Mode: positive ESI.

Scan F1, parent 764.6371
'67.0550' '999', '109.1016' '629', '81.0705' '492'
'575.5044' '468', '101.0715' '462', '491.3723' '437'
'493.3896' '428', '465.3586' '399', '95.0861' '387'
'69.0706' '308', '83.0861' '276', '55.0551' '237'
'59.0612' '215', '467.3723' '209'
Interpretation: Tentative composition C46H86NO7+. Retention time: 5.2 min.
Peak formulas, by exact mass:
m/z 55.0551 C4H7+
m/z 67.0550 C5H7+
m/z 69.0706 C5H9+
m/z 81.0705 C6H9+
m/z 83.0861 C6H11+
m/z 95.0861 C7H11+
m/z 109.1016 C8H13+
m/z 465.3586 C28H49O5+
m/z 493.3896 C30H53O5+
m/z 575.5044 C37H67O4+

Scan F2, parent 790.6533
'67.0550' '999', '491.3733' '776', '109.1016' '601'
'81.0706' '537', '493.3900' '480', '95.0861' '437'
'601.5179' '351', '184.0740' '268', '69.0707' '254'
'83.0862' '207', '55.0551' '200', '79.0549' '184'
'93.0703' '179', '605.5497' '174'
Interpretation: By mass alone: 109.1016 C8H13+, 95.0861 C7H11+, 93.0703 C7H9+, 83.0862 C6H11+, 81.0706 C6H9+, 79.0549 C6H7+, 69.0707 C5H9+, 67.0550 C5H7+, 55.0551 C4H7+. No formula scored well. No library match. Retention time: 5.2 min.

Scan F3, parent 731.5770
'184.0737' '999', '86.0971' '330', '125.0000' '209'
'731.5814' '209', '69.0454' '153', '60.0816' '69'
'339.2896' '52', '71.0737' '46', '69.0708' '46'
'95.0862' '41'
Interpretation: By mass alone: 86.0971 C5H12N+, 69.0454 C3H5N2+, 60.0816 C3H10N+. No formula scored well. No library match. Retention time: 5.3 min.

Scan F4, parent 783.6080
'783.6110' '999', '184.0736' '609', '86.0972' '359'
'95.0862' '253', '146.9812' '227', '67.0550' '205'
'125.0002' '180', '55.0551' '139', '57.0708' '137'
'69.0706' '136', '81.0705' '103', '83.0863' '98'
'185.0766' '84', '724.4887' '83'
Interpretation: By mass alone: 95.0862 C7H11+, 86.0972 C5H12N+, 83.0863 C6H11+, 81.0705 C6H9+, 69.0706 C5H9+, 67.0550 C5H7+, 57.0708 C4H9+, 55.0551 C4H7+. No formula scored well. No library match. Retention time: 5.4 min.

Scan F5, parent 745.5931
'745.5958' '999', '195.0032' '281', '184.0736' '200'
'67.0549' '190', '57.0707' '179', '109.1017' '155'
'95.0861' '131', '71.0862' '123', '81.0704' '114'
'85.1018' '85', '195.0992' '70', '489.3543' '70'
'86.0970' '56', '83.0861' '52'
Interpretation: By mass alone: 109.1017 C8H13+, 95.0861 C7H11+, 86.0970 C5H12N+, 85.1018 C6H13+, 83.0861 C6H11+, 81.0704 C6H9+, 71.0862 C5H11+, 67.0549 C5H7+, 57.0707 C4H9+. No formula scored well. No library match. Retention time: 5.4 min.

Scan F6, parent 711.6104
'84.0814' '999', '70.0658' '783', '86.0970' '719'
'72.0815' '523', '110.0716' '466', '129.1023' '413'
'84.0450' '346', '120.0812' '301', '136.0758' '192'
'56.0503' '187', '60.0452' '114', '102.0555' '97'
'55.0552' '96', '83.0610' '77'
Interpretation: By mass alone: 120.0812 C8H10N+, 110.0716 C5H8N3+, 102.0555 C4H8NO2+, 86.0970 C5H12N+, 84.0814 C5H10N+, 84.0450 C4H6NO+, 83.0610 C4H7N2+, 72.0815 C4H10N+, 70.0658 C4H8N+, 60.0452 C2H6NO+, 56.0503 C3H6N+, 55.0552 C4H7+. No formula scored well. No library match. Retention time: 6.0 min.

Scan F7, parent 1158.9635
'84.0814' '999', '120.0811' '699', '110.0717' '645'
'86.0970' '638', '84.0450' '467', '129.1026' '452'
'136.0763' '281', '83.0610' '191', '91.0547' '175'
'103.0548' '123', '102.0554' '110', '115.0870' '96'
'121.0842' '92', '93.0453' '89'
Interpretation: By mass alone: 136.0763 C8H10NO+, 120.0811 C8H10N+, 115.0870 C5H11N2O+, 110.0717 C5H8N3+, 103.0548 C8H7+, 102.0554 C4H8NO2+, 93.0453 C5H5N2+, 91.0547 C7H7+, 86.0970 C5H12N+, 84.0814 C5H10N+, 84.0450 C4H6NO+, 83.0610 C4H7N2+. No formula scored well. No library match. Retention time: 6.0 min.

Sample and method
Species: Mus musculus
MS platform: Q Exactive Plus
Sample: method: C8 reverse phase, positive polarity, ddMS2, Q Exactive Plus; latitude and longitude as deposited: 35.19 N, 97.44 W; material: lung tissue; treatment: influenza A virus infection; health: influenza; extract: methanol-water then dichloromethane-methanol
Study: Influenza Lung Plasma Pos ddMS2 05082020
